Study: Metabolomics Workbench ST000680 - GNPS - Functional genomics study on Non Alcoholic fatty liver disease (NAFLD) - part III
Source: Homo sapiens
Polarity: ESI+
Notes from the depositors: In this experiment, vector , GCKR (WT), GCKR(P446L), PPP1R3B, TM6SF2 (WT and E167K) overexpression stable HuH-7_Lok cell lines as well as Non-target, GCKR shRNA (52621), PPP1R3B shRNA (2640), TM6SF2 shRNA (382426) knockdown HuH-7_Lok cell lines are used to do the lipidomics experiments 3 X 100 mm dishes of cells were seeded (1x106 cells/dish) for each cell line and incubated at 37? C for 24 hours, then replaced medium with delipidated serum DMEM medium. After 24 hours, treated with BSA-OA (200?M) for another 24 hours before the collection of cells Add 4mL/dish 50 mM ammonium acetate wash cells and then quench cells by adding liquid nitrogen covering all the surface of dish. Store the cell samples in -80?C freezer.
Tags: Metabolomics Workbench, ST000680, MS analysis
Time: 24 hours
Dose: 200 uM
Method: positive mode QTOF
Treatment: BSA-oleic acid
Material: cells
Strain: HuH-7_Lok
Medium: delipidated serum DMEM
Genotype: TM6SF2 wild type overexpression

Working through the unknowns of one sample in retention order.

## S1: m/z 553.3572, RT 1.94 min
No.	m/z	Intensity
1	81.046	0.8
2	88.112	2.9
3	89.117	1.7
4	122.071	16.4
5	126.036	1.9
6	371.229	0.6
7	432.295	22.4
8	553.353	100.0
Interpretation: By mass alone: 122.071 C6H8N3+, 88.112 C5H14N+.

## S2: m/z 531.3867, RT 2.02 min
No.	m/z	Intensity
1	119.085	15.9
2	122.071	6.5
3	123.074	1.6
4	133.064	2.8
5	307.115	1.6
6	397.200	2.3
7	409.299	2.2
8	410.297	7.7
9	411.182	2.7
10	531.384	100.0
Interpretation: C27H56NaO8+; most likely C27H56O8 as [M+Na]+. No structure assigned. Likely class: Organooxygen compounds. This ion alone may not settle the call.

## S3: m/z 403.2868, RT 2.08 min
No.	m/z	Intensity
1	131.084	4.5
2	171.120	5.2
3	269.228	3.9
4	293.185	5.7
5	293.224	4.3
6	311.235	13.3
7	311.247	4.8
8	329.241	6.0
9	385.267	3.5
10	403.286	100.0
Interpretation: Not annotated.

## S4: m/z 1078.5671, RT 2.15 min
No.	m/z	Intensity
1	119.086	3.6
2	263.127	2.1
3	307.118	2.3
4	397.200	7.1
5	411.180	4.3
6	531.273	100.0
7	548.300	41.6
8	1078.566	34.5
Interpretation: Ion formula probably C66H80NO12+. This ion alone may not settle the call. Much of the strong signal is not assigned to this ion.

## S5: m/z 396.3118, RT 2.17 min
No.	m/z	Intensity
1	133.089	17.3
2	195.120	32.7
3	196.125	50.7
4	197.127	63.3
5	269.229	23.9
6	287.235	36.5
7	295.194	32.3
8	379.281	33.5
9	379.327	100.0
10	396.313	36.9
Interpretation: The ion is C23H42NO4+.

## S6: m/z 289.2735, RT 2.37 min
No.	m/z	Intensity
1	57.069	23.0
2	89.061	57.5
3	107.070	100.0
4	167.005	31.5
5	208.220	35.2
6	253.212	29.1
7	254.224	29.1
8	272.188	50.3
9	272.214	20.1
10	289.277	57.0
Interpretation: Ion formula probably C17H37O3+. This ion alone may not settle the call.

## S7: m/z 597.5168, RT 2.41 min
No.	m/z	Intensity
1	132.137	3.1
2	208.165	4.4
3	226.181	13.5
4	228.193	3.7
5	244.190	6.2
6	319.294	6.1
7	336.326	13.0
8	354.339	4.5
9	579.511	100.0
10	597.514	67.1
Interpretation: Formula candidates: C35H69N2O5+ (score 0.18, explains 64%).

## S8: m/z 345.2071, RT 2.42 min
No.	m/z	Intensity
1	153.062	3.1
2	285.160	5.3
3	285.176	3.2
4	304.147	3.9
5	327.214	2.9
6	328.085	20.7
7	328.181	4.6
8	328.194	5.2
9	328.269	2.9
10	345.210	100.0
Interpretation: Losses from the precursor: NH3 to 328.181.

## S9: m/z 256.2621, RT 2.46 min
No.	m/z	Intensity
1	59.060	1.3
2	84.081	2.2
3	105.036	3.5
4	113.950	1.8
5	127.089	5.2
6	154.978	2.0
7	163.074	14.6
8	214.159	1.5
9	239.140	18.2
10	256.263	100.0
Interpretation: By mass alone: 84.081 C5H10N+.

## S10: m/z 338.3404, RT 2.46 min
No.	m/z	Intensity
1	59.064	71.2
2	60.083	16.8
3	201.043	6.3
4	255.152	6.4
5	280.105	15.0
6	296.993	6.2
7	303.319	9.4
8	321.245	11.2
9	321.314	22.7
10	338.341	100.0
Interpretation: Ion formula probably C22H44NO+.

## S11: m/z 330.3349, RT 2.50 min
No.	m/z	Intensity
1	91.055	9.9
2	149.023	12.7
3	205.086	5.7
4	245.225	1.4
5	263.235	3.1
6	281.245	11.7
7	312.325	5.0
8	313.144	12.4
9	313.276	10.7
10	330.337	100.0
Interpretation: Ion formula probably C20H44NO2+.

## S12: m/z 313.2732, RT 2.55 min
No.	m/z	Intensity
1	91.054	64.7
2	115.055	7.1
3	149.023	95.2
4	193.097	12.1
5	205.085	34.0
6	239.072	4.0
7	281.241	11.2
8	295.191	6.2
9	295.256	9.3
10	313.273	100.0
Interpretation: Ion formula probably C19H37O3+. This ion alone may not settle the call.

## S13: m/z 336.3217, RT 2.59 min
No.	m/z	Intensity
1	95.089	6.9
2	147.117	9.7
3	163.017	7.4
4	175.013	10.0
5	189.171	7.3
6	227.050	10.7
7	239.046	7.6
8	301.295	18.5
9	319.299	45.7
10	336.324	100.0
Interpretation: No annotation.

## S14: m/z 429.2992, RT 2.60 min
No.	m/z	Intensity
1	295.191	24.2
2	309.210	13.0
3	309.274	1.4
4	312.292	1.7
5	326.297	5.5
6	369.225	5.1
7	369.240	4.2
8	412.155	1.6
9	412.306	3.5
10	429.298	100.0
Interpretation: Ion formula probably C22H46KO5+. This ion alone may not settle the call.

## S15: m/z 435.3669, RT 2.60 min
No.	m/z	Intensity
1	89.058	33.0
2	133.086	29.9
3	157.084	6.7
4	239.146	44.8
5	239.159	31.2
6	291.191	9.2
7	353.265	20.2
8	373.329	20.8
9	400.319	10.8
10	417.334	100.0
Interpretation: The ion is C24H51O6+. This ion alone may not settle the call.
